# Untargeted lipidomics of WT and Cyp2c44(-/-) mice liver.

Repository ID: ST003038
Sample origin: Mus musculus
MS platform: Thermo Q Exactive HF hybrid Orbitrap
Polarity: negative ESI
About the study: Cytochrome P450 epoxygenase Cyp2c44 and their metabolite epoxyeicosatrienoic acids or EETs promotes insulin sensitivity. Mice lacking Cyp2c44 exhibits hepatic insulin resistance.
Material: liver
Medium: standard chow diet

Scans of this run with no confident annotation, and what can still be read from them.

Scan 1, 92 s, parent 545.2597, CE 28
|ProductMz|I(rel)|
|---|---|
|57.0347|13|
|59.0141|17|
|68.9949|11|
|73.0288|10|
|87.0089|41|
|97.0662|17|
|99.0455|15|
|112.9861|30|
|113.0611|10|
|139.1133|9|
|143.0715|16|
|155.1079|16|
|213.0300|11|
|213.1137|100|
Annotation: Low-mass fragments fit 155.1079 C9H15O2-, 143.0715 C7H11O3-, 139.1133 C9H15O-, 113.0611 C6H9O2-, 99.0455 C5H7O2-, 97.0662 C6H9O-, 87.0089 C3H3O3-, 59.0141 C2H3O2-, 57.0347 C3H5O-. The spectrum may be mixed.

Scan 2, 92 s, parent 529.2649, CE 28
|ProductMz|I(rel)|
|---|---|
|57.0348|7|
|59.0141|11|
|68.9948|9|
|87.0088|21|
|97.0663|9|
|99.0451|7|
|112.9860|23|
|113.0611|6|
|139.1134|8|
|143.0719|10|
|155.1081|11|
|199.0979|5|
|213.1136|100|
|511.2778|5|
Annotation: Low-mass fragments fit 155.1081 C9H15O2-, 143.0719 C7H11O3-, 139.1134 C9H15O-, 113.0611 C6H9O2-, 99.0451 C5H7O2-, 97.0663 C6H9O-, 87.0088 C3H3O3-, 59.0141 C2H3O2-, 57.0348 C3H5O-. The spectrum may be mixed.

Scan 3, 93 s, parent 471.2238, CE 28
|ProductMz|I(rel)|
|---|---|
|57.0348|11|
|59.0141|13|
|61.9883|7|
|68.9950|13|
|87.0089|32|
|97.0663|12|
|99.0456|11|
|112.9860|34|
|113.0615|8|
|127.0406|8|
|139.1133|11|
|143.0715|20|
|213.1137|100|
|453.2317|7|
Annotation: Best ion formula, uncertain: C23H35O10-. This ion alone may not settle the call. Confidence 0.85. The spectrum may be mixed.
Peak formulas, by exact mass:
- 57.0348 C3H5O-
- 59.0141 C2H3O2-
- 87.0089 C3H3O3-
- 97.0663 C6H9O-
- 99.0456 C5H7O2-
- 113.0615 C6H9O2-
- 127.0406 C6H7O3-
- 139.1133 C9H15O-
- 143.0715 C7H11O3-
- 213.1137 C11H17O4-

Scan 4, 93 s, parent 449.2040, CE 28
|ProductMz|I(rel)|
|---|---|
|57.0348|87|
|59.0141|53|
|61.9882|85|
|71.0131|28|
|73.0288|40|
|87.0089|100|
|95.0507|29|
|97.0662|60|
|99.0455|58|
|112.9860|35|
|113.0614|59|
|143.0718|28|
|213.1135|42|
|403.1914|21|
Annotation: Best ion formula, uncertain: C20H33O11-. Confidence 0.60. The spectrum may be mixed.
Peak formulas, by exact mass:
- 57.0348 C3H5O-
- 59.0141 C2H3O2-
- 71.0131 C3H3O2-
- 73.0288 C3H5O2-
- 87.0089 C3H3O3-
- 95.0507 C6H7O-
- 97.0662 C6H9O-
- 99.0455 C5H7O2-
- 113.0614 C6H9O2-
- 143.0718 C7H11O3-
- 213.1135 C11H17O4-

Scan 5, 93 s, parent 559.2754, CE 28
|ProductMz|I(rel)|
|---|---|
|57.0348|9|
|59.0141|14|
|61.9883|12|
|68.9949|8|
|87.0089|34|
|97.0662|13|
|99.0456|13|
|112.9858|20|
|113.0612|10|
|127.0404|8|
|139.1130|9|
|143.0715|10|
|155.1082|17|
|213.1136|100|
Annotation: Best ion formula, uncertain: C27H43O12-. The call may need more than this one scan. Confidence 0.62. The spectrum may be mixed.
Peak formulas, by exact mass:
- 57.0348 C3H5O-
- 59.0141 C2H3O2-
- 87.0089 C3H3O3-
- 97.0662 C6H9O-
- 99.0456 C5H7O2-
- 113.0612 C6H9O2-
- 127.0404 C6H7O3-
- 139.1130 C9H15O-
- 143.0715 C7H11O3-
- 155.1082 C9H15O2-
- 213.1136 C11H17O4-

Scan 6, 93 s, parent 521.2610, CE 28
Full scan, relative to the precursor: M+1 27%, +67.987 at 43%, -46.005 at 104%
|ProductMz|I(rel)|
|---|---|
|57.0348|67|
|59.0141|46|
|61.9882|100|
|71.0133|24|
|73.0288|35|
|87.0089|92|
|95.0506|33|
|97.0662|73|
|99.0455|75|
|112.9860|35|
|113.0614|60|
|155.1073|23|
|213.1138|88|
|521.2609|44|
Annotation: Best ion formula, uncertain: C24H41O12-. This ion alone may not settle the call. Confidence 0.81.
Peak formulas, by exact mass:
- 57.0348 C3H5O-
- 59.0141 C2H3O2-
- 71.0133 C3H3O2-
- 73.0288 C3H5O2-
- 87.0089 C3H3O3-
- 95.0506 C6H7O-
- 97.0662 C6H9O-
- 99.0455 C5H7O2-
- 113.0614 C6H9O2-
- 155.1073 C9H15O2-
- 213.1138 C11H17O4-
- 521.2609 precursor

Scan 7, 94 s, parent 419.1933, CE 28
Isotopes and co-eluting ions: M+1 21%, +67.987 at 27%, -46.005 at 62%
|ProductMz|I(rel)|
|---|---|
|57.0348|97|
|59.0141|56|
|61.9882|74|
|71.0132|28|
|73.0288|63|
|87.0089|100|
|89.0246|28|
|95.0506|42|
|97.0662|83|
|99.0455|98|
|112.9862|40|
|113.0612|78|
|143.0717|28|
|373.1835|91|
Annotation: Best ion formula, uncertain: C19H31O10-. Confidence 0.77.
Peak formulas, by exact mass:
- 57.0348 C3H5O-
- 59.0141 C2H3O2-
- 71.0132 C3H3O2-
- 73.0288 C3H5O2-
- 87.0089 C3H3O3-
- 89.0246 C3H5O3-
- 95.0506 C6H7O-
- 97.0662 C6H9O-
- 99.0455 C5H7O2-
- 113.0612 C6H9O2-
- 143.0717 C7H11O3-

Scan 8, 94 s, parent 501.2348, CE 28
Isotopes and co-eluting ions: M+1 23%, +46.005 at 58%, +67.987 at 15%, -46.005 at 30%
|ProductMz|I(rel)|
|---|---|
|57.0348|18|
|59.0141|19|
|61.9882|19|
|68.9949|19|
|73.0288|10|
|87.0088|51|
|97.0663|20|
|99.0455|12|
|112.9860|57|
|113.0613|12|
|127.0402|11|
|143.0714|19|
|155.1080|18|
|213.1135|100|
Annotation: Best ion formula, uncertain: C24H37O11-. Confidence 0.63.
Peak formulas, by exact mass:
- 57.0348 C3H5O-
- 59.0141 C2H3O2-
- 73.0288 C3H5O2-
- 87.0088 C3H3O3-
- 97.0663 C6H9O-
- 99.0455 C5H7O2-
- 113.0613 C6H9O2-
- 127.0402 C6H7O3-
- 143.0714 C7H11O3-
- 155.1080 C9H15O2-
- 213.1135 C11H17O4-

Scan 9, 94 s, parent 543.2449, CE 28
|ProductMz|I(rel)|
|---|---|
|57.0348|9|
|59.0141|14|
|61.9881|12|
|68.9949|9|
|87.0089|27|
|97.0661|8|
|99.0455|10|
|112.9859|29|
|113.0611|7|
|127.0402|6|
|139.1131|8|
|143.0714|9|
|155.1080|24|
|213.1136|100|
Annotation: Low-mass fragments fit 155.1080 C9H15O2-, 143.0714 C7H11O3-, 139.1131 C9H15O-, 127.0402 C6H7O3-, 113.0611 C6H9O2-, 99.0455 C5H7O2-, 97.0661 C6H9O-, 87.0089 C3H3O3-, 59.0141 C2H3O2-, 57.0348 C3H5O-. The spectrum may be mixed.

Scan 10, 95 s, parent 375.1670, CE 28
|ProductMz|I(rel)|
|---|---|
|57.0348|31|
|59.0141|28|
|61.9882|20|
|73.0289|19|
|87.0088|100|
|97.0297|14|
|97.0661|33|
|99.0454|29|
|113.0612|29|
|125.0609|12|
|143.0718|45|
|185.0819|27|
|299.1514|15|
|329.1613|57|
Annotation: Best ion formula, uncertain: C17H27O9-. Confidence 0.81. The spectrum may be mixed.
Peak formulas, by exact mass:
- 57.0348 C3H5O-
- 59.0141 C2H3O2-
- 73.0289 C3H5O2-
- 87.0088 C3H3O3-
- 97.0297 C5H5O2-
- 97.0661 C6H9O-
- 99.0454 C5H7O2-
- 113.0612 C6H9O2-
- 125.0609 C7H9O2-
- 143.0718 C7H11O3-
- 185.0819 C9H13O4-
- 299.1514 C15H23O6-
- 329.1613 C16H25O7-

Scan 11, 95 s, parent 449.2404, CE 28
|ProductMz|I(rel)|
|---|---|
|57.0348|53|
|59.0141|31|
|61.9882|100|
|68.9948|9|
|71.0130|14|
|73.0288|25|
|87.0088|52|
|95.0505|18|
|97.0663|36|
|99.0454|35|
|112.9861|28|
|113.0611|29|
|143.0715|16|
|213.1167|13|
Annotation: Best ion formula, uncertain: C21H37O10-. The call may need more than this one scan. Confidence 0.73. The spectrum may be mixed.
Peak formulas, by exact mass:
- 57.0348 C3H5O-
- 59.0141 C2H3O2-
- 71.0130 C3H3O2-
- 73.0288 C3H5O2-
- 87.0088 C3H3O3-
- 95.0505 C6H7O-
- 97.0663 C6H9O-
- 99.0454 C5H7O2-
- 113.0611 C6H9O2-
- 143.0715 C7H11O3-

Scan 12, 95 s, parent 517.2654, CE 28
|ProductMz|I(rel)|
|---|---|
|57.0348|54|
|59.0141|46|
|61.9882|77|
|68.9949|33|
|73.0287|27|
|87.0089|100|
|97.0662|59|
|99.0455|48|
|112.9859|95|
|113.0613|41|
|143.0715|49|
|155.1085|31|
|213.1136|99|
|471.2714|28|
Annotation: Best ion formula, uncertain: C25H41O11-. Confidence 0.77. The spectrum may be mixed.
Peak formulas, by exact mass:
- 57.0348 C3H5O-
- 59.0141 C2H3O2-
- 73.0287 C3H5O2-
- 87.0089 C3H3O3-
- 97.0662 C6H9O-
- 99.0455 C5H7O2-
- 113.0613 C6H9O2-
- 143.0715 C7H11O3-
- 155.1085 C9H15O2-
- 213.1136 C11H17O4-

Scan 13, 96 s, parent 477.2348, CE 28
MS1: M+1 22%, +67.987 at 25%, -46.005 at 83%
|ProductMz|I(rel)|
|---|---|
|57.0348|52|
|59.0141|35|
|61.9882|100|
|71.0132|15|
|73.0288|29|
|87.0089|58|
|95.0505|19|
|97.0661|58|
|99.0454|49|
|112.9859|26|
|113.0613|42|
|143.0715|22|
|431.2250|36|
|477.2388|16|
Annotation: Ion formula C22H37O11-; adduct and structure open. Confidence 0.97.
Peak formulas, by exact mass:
- 57.0348 C3H5O-
- 59.0141 C2H3O2-
- 71.0132 C3H3O2-
- 73.0288 C3H5O2-
- 87.0089 C3H3O3-
- 95.0505 C6H7O-
- 97.0661 C6H9O-
- 99.0454 C5H7O2-
- 113.0613 C6H9O2-
- 143.0715 C7H11O3-
- 477.2388 precursor

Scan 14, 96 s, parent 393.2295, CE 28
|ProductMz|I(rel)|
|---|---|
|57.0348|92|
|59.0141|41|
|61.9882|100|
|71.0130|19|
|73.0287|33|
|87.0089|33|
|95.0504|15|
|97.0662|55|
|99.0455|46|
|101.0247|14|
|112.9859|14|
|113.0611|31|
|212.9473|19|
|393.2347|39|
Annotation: Low-mass fragments fit 113.0611 C6H9O2-, 101.0247 C4H5O3-, 99.0455 C5H7O2-, 97.0662 C6H9O-, 95.0504 C6H7O-, 87.0089 C3H3O3-, 59.0141 C2H3O2-, 57.0348 C3H5O-. The spectrum may be mixed.

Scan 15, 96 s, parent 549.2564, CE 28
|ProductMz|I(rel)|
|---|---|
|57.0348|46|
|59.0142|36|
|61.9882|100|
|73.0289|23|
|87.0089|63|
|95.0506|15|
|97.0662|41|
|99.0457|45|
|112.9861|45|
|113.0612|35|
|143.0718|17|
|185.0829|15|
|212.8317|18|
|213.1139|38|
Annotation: Best ion formula, uncertain: C25H41O13-. This ion alone may not settle the call. Confidence 0.84. The spectrum may be mixed.
Peak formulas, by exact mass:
- 57.0348 C3H5O-
- 59.0142 C2H3O2-
- 73.0289 C3H5O2-
- 87.0089 C3H3O3-
- 95.0506 C6H7O-
- 97.0662 C6H9O-
- 99.0457 C5H7O2-
- 113.0612 C6H9O2-
- 143.0718 C7H11O3-
- 185.0829 C9H13O4-
- 213.1139 C11H17O4-
